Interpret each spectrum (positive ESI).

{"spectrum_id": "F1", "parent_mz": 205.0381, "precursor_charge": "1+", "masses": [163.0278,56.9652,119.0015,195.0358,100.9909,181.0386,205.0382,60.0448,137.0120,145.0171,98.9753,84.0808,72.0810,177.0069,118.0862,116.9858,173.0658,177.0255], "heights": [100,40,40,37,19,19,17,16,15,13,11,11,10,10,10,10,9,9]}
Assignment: Losses from the precursor: C2H4 to 177.0069, C2H2O to 163.0278, C2H4O2 to 145.0171. Fragments with one fitting formula: 84.0808 C5H10N+, 72.0810 C4H10N+, 60.0448 C2H6NO+. It comes off at 22 s.

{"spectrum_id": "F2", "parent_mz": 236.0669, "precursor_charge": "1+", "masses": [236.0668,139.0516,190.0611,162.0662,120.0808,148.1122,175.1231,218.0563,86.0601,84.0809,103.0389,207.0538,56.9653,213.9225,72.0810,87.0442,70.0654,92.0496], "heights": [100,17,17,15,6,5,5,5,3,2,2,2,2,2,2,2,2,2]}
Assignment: Best ion formula, uncertain: C10H10N3O4+. The call may need more than this one scan. It comes off at 33 s.
Peaks: m/z 236.0668 C10H10N3O4+ (precursor); m/z 218.0563 C10H8N3O3+ loss of H2O; m/z 190.0611 C9H8N3O2+ loss of CH2O2; m/z 162.0662 C8H8N3O+ loss of C2H2O3; m/z 120.0808 C8H10N+; m/z 103.0389 C4H7O3+; m/z 92.0496 C6H6N+; m/z 87.0442 C4H7O2+

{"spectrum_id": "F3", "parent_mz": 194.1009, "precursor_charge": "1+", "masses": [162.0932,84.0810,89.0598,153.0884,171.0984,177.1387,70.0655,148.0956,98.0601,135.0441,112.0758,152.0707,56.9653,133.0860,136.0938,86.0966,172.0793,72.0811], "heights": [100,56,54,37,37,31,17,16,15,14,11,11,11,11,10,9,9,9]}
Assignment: Losses from the precursor: CH2O2 to 148.0956. Fragments with one fitting formula: 89.0598 C4H9O2+, 86.0966 C5H12N+, 84.0810 C5H10N+, 72.0811 C4H10N+, 70.0655 C4H8N+. Possible markers: 89.0598 (polyethylene glycol unit), 84.0810 (lysine or pipecolate immonium), 70.0655 (proline immonium). It comes off at 68 s.

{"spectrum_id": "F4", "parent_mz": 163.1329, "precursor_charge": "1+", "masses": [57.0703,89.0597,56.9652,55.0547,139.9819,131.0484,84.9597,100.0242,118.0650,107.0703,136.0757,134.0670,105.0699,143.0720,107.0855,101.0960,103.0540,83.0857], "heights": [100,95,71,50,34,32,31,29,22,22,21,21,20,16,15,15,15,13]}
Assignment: Composition C8H19O3+; not identified further. It comes off at 173 s.

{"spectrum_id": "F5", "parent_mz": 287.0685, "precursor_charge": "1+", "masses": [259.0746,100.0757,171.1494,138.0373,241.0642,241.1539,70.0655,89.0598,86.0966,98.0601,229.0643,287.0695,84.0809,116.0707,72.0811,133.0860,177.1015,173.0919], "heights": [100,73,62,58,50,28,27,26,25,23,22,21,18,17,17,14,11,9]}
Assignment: C11H15N2O5S+; most likely C11H14N2O5S as [M+H]+. No structure assigned. It comes off at 36 s.
Peaks: m/z 287.0695 C11H15N2O5S+ (precursor); m/z 259.0746 C10H15N2O4S+ loss of CO; m/z 241.0642 C10H13N2O3S+ loss of CH2O2; m/z 229.0643 C9H13N2O3S+ loss of C2H2O2; m/z 177.1015 C10H13N2O+; m/z 173.0919 C7H13N2O3+; m/z 138.0373 C7H8NS+; m/z 116.0707 C5H10NO2+; m/z 100.0757 C5H10NO+; m/z 98.0601 C5H8NO+; m/z 89.0598 C4H9O2+; m/z 86.0966 C5H12N+; m/z 84.0809 C5H10N+; m/z 72.0811 C4H10N+; m/z 70.0655 C4H8N+

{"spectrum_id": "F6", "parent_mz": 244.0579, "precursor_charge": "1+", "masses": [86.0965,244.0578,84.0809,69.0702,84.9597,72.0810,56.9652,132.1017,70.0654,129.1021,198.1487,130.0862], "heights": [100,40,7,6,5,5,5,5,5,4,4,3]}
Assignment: Best ion formula, uncertain: C11H11NNaO4+. Another ion of the same compound would help confirm this. Much of the strong signal is not assigned to this ion. It comes off at 90 s.

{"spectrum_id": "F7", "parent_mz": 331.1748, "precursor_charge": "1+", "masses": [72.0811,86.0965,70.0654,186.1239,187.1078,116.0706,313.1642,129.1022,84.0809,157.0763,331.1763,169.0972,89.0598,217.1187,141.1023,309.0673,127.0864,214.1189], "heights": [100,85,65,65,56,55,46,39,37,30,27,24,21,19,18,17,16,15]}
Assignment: Best ion formula, uncertain: C17H23N4O3+. A better scan would help confirm this. It comes off at 55 s.
Peaks: m/z 331.1763 C17H23N4O3+ (precursor); m/z 313.1642 C17H21N4O2+ loss of H2O; m/z 214.1189 C9H16N3O3+; m/z 187.1078 C8H15N2O3+; m/z 186.1239 C8H16N3O2+; m/z 169.0972 C8H13N2O2+; m/z 157.0763 C10H9N2+; m/z 141.1023 C7H13N2O+; m/z 129.1022 C6H13N2O+; m/z 127.0864 C6H11N2O+; m/z 116.0706 C5H10NO2+; m/z 86.0965 C5H12N+; m/z 84.0809 C5H10N+; m/z 72.0811 C4H10N+; m/z 70.0654 C4H8N+

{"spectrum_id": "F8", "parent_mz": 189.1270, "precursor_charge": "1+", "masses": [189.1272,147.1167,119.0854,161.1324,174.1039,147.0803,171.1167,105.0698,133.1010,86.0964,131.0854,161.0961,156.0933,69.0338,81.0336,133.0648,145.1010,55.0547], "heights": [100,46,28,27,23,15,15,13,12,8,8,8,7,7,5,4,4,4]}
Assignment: Losses from the precursor: H2O to 171.1167, CO to 161.1324, C2H2O to 147.1167, C3H6 to 147.0803. Fragments with one fitting formula: 171.1167 C13H15+, 161.1324 C12H17+, 147.1167 C11H15+, 145.1010 C11H13+, 131.0854 C10H11+, 119.0854 C9H11+, 105.0698 C8H9+, 81.0336 C5H5O+, 69.0338 C4H5O+, 55.0547 C4H7+. It comes off at 154 s.

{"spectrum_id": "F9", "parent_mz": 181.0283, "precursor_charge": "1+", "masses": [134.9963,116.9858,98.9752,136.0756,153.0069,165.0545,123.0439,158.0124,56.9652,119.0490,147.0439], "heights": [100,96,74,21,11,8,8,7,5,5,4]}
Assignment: Reads as calcium adduct ion (CaC9H10Na+). It comes off at 19 s.

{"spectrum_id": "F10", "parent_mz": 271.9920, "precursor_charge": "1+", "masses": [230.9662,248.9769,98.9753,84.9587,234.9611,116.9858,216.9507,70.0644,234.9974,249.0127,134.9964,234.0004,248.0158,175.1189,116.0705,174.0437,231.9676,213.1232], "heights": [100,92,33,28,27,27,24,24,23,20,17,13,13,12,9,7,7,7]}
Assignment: Reads as inorganic or metal-containing ion. It comes off at 20 s.

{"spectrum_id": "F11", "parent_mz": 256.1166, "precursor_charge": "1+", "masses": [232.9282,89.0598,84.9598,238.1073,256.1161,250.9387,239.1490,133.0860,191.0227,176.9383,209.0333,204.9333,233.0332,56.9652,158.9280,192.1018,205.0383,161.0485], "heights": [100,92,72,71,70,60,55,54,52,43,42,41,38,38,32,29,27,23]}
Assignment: Best ion formula, uncertain: C10H19NNaO5+. A better scan would help confirm this. Much of the strong signal is not assigned to this ion. It comes off at 62 s.

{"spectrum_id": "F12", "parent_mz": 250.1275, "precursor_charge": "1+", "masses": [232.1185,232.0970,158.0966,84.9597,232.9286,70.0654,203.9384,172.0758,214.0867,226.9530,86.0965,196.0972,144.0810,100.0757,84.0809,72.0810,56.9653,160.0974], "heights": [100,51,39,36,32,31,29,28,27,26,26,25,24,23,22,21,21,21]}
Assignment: Best ion formula, uncertain: C10H20NO6+. It comes off at 66 s.

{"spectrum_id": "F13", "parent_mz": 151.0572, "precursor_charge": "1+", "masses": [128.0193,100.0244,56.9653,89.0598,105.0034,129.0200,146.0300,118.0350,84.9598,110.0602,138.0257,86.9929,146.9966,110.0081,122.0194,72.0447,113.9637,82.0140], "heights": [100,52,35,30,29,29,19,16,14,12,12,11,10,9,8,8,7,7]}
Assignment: Unknown. It comes off at 67 s.

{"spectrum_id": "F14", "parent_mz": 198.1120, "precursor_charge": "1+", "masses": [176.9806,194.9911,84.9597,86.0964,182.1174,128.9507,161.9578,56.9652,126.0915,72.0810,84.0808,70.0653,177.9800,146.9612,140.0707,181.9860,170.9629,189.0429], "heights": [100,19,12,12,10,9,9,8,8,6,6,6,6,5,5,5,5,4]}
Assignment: Best ion formula, uncertain: C10H16NO3+. Much of the strong signal is not assigned to this ion. It comes off at 100 s.

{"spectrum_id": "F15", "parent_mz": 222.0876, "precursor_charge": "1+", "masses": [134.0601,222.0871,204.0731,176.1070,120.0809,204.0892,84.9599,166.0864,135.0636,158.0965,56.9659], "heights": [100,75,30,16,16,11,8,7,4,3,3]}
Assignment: Best ion formula, uncertain: C10H12N3O3+. The call may need more than this one scan. It comes off at 40 s.
Peaks: m/z 222.0871 C10H12N3O3+ (precursor); m/z 166.0864 C9H12NO2+ loss of CN2O; m/z 134.0601 C8H8NO+ loss of C2H4N2O2; m/z 120.0809 C8H10N+

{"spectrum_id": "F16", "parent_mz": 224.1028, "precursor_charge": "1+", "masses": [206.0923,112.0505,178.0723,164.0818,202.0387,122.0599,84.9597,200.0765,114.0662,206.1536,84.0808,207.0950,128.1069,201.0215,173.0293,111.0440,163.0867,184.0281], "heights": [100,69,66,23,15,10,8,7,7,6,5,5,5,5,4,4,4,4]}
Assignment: C10H14N3O3+; most likely C10H13N3O3 as [M+H]+. No structure assigned. It comes off at 27 s.
Peaks: m/z 206.0923 C10H12N3O2+ loss of H2O; m/z 164.0818 C8H10N3O+ loss of C2H4O2; m/z 128.1069 C7H14NO+ loss of C3N2O2; m/z 122.0599 C7H8NO+; m/z 114.0662 C4H8N3O+; m/z 112.0505 C4H6N3O+; m/z 111.0440 C6H7O2+; m/z 84.0808 C5H10N+

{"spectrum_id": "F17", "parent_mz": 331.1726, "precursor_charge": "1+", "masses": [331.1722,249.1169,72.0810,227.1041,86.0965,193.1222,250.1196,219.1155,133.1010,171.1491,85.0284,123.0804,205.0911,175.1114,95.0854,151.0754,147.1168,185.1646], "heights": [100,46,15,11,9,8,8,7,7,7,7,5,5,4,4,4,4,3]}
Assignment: Fragments with one fitting formula: 147.1168 C11H15+, 95.0854 C7H11+, 86.0965 C5H12N+, 85.0284 C4H5O2+, 72.0810 C4H10N+. Possible markers: 86.0965 (leucine or isoleucine immonium). It comes off at 153 s.

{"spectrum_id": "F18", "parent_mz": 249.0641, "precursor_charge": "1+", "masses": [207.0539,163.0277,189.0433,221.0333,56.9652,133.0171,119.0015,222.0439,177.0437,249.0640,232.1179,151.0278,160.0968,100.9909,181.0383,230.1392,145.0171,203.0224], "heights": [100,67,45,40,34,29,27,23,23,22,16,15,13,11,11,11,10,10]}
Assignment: Losses from the precursor: C2H4 to 221.0333, C2H2O to 207.0539, C2H6O to 203.0224, C2H4O2 to 189.0433. Fragments with one fitting formula: 160.0968 C7H14NO3+. It comes off at 24 s.

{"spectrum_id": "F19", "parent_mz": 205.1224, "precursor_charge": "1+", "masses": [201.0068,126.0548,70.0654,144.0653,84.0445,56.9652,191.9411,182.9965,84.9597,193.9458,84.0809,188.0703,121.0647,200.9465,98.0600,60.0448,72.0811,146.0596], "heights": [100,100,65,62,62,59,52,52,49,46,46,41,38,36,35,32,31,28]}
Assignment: Fragments with one fitting formula: 84.0809 C5H10N+, 72.0811 C4H10N+, 70.0654 C4H8N+. Possible markers: 84.0809 (lysine or pipecolate immonium), 70.0654 (proline immonium). It comes off at 115 s.

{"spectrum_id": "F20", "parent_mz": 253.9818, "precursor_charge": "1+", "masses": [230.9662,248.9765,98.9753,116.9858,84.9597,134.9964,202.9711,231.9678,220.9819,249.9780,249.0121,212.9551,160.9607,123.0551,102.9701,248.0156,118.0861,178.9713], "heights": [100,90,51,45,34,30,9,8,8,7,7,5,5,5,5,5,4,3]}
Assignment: Reads as inorganic or metal-containing ion. It comes off at 19 s.

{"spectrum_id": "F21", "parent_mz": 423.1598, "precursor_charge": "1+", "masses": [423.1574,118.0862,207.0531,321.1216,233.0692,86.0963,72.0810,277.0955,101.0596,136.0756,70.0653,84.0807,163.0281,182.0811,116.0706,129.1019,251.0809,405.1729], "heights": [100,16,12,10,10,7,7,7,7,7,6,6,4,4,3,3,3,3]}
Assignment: Fragments with one fitting formula: 118.0862 C5H12NO2+, 116.0706 C5H10NO2+, 86.0963 C5H12N+, 84.0807 C5H10N+, 72.0810 C4H10N+, 70.0653 C4H8N+. Possible markers: 86.0963 (leucine or isoleucine immonium), 84.0807 (lysine or pipecolate immonium), 70.0653 (proline immonium). It comes off at 113 s.

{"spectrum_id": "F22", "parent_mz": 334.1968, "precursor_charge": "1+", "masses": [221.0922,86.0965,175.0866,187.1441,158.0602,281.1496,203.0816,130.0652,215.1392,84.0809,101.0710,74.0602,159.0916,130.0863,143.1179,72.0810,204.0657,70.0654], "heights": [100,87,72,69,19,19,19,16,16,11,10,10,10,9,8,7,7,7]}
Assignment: Best ion formula, uncertain: C14H28N3O6+. It comes off at 34 s.
Peaks: m/z 281.1496 C14H21N2O4+ loss of 2 H2O + NH3; m/z 221.0922 C11H13N2O3+; m/z 215.1392 C10H19N2O3+; m/z 203.0816 C11H11N2O2+; m/z 187.1441 C9H19N2O2+; m/z 175.0866 C10H11N2O+; m/z 159.0916 C10H11N2+; m/z 158.0602 C10H8NO+; m/z 143.1179 C7H15N2O+; m/z 130.0863 C6H12NO2+; m/z 130.0652 C9H8N+; m/z 101.0710 C4H9N2O+; m/z 86.0965 C5H12N+; m/z 84.0809 C5H10N+; m/z 74.0602 C3H8NO+; m/z 72.0810 C4H10N+; m/z 70.0654 C4H8N+
Structure candidates for C14H27N3O6 [M+H]+, most likely first: Thr-Ile-Thr, CCC(C)C(NC(=O)C(N)C(C)O)C(=O)NC(C(=O)O)C(C)O (0.09); Thr-Leu-Thr, CC(C)CC(NC(=O)C(N)C(C)O)C(=O)NC(C(=O)O)C(C)O (0.04); Thr-Thr-Ile, CCC(C)C(NC(=O)C(NC(=O)C(N)C(C)O)C(C)O)C(=O)O (0.03); none of these (0.84)

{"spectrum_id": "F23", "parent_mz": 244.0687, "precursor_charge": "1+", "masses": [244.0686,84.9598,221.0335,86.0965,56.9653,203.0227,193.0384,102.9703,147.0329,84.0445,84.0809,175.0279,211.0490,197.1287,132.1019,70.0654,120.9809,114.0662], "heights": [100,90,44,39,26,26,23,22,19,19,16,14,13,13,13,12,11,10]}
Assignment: Fragments with one fitting formula: 84.0445 C4H6NO+, 70.0654 C4H8N+. Possible markers: 84.0445 (glutamate or glutamine fragment). It comes off at 42 s.

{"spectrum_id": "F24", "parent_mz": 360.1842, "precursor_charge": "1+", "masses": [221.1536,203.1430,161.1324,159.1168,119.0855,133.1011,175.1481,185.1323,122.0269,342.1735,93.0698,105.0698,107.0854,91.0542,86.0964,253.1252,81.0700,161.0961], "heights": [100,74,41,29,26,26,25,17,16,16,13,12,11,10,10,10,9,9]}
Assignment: C17H30NO5S+; most likely C17H29NO5S as [M+H]+. No structure assigned. It comes off at 180 s.
Peaks: m/z 342.1735 C17H28NO4S+ loss of H2O; m/z 253.1252 C14H21O2S+; m/z 221.1536 C14H21O2+; m/z 203.1430 C14H19O+; m/z 185.1323 C14H17+; m/z 175.1481 C13H19+; m/z 161.1324 C12H17+; m/z 161.0961 C11H13O+; m/z 159.1168 C12H15+; m/z 122.0269 C3H8NO2S+; m/z 119.0855 C9H11+; m/z 107.0854 C8H11+; m/z 105.0698 C8H9+; m/z 93.0698 C7H9+; m/z 91.0542 C7H7+; m/z 86.0964 C5H12N+; m/z 81.0700 C6H9+

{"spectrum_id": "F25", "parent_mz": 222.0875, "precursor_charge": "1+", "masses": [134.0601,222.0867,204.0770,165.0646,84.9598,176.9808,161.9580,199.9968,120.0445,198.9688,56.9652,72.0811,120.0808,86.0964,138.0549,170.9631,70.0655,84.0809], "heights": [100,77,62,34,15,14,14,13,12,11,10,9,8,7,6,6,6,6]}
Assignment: Best ion formula, uncertain: C10H12N3O3+. It comes off at 71 s.
Peaks: m/z 222.0867 C10H12N3O3+ (precursor); m/z 204.0770 C10H10N3O2+ loss of H2O; m/z 138.0549 C7H8NO2+ loss of C3H4N2O; m/z 134.0601 C8H8NO+ loss of C2H4N2O2; m/z 120.0808 C8H10N+; m/z 120.0445 C7H6NO+; m/z 70.0655 C4H8N+

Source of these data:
Organism: Homo sapiens
Mass spectrometer: Q Exactive
Study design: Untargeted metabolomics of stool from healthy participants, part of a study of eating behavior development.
Clinical group: healthy
Material: stool
Extract: ethanol-water (9:1)
Method: C18 RP-UHPLC, Q Exactive, positive mode
Title: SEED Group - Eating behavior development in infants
Tags: Metabolomics
